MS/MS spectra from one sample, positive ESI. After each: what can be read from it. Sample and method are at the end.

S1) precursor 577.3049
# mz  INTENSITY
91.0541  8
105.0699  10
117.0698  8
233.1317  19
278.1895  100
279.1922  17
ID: No confident formula. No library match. RT = 4.3 min

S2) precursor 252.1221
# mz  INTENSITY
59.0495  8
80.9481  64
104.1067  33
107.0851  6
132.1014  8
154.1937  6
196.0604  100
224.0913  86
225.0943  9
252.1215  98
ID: Tentatively CCOC(=O)c1cc(C(=O)OCC)c(C)nc1C or a related isomer (C13H17NO4, [M+H]+). (p = 0.52). RT = 4.4 min.
Ranked candidates for C13H17NO4 [M+H]+: CCOC(=O)c1cc(C(=O)OCC)c(C)nc1C 0.43 | other 0.57
Peak assignments: 252.1215 precursor | 224.0913 C11H14NO4+ | 196.0604 C9H10NO4+ | 132.1014 C6H14NO2+ | 107.0851 C8H11+ | 104.1067 C5H14NO+ | 59.0495 C3H7O+

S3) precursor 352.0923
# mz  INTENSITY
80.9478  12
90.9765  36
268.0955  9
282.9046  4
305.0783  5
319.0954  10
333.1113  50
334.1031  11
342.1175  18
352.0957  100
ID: Best ion formula, uncertain: C18H19KNO4+. Another ion of the same compound would help confirm this. Much of the strong signal is not assigned to this ion. RT = 4.8 min

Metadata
Source: Mus musculus
Acquired on: Q Exactive
Run details: material: feces; method: C18 UHPLC, Q Exactive, positive mode; strain: C57BL/6N; run type: standard
Title: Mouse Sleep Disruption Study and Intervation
